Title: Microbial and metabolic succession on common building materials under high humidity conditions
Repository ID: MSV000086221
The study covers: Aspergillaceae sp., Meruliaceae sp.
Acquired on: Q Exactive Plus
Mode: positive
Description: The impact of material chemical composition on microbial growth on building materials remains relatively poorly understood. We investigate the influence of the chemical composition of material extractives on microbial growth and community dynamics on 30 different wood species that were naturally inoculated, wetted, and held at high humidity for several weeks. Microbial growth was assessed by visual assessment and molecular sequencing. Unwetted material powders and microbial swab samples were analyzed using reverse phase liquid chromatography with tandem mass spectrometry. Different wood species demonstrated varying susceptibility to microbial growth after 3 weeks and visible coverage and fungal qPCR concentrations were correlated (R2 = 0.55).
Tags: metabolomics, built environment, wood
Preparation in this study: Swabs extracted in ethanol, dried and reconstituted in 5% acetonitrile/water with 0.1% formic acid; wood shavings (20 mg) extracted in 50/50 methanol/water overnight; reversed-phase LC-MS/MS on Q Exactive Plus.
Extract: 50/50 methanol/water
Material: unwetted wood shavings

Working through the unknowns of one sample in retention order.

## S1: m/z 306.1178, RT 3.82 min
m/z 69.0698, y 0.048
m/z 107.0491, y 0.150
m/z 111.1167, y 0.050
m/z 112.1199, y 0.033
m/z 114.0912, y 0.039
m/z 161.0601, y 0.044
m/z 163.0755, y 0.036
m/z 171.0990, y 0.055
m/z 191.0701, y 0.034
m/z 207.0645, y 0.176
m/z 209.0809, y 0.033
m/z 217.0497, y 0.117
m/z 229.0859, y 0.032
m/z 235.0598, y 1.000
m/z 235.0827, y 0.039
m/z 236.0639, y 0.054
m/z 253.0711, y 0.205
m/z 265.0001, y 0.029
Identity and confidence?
Ion formula probably C12H20NO8+.
Peak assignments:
  m/z 69.0698 C5H9+
  m/z 107.0491 C7H7O+ loss of C5H13NO7
  m/z 111.1167 C8H15+ loss of C4H5NO8
  m/z 161.0601 C10H9O2+ loss of C2H11NO6
  m/z 207.0645 C11H11O4+ loss of CH9NO4
  m/z 217.0497 C12H9O4+ loss of H11NO4
  m/z 235.0598 C12H11O5+ loss of H9NO3
  m/z 253.0711 C12H13O6+ loss of 2 H2O + NH3

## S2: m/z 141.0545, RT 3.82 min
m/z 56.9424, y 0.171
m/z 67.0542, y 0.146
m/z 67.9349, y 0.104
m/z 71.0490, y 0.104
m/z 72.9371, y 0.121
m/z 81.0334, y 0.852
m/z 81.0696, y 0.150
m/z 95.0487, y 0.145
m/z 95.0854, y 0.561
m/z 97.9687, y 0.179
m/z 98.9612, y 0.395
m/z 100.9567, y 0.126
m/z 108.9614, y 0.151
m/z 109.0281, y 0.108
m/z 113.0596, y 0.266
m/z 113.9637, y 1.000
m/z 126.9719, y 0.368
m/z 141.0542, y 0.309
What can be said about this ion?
C7H9O3+; most likely C7H8O3 as [M+H]+. No structure assigned. Some main peaks are unassigned, so the spectrum may be mixed.

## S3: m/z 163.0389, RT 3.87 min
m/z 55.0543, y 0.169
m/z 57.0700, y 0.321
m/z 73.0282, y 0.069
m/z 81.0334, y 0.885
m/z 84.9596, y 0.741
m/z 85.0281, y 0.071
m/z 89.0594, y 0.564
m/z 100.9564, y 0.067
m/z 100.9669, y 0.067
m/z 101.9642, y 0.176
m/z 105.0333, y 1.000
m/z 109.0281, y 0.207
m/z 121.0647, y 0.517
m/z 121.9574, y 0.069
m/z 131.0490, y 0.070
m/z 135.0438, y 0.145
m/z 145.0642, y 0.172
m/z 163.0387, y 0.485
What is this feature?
Composition C9H7O3+; not identified further. This scan alone may not settle the call.

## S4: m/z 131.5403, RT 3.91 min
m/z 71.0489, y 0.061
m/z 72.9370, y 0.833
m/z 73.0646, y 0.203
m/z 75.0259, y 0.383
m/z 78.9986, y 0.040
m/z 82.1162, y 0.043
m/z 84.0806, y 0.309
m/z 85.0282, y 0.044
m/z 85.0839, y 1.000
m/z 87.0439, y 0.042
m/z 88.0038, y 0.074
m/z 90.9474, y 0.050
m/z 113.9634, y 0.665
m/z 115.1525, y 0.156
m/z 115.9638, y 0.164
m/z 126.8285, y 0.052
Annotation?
No confident match or formula.

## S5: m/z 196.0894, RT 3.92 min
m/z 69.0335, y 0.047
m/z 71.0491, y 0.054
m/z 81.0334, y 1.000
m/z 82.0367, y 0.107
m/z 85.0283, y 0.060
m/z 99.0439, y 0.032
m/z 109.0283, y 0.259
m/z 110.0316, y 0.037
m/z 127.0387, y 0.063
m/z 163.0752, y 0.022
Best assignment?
C7H15O6+; most likely C7H14O6 as [M+H]+. No structure assigned. The selected precursor is its M+1 isotope peak.

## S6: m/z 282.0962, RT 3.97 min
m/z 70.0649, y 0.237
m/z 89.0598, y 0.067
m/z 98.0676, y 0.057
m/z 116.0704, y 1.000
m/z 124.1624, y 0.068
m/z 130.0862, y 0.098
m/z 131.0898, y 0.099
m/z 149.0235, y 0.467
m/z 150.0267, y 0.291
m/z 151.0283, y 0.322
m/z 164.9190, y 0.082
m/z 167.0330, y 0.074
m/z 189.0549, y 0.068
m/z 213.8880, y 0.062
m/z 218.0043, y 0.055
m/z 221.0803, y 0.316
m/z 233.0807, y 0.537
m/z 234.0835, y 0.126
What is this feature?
By mass alone: 130.0862 C6H12NO2+, 116.0704 C5H10NO2+, 89.0598 C4H9O2+, 70.0649 C4H8N+. Formula candidates: C13H16NO6+ (score 0.27, explains 58%).

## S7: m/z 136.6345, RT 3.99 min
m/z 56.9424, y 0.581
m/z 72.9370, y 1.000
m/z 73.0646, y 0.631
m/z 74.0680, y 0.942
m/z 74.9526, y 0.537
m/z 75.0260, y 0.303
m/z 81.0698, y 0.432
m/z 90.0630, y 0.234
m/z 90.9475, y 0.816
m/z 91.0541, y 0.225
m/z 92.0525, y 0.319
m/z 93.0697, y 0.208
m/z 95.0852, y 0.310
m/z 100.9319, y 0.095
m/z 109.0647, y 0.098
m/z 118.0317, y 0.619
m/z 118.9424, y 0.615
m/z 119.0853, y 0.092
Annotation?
Not annotated.

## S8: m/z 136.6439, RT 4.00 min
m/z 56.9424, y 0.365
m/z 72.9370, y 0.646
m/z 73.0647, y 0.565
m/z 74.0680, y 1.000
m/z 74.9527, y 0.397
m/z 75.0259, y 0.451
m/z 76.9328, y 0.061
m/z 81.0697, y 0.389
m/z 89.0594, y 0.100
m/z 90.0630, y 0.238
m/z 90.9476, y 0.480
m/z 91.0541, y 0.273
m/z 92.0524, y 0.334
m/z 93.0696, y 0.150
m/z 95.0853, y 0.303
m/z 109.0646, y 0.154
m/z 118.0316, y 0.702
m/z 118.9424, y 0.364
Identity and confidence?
No annotation.
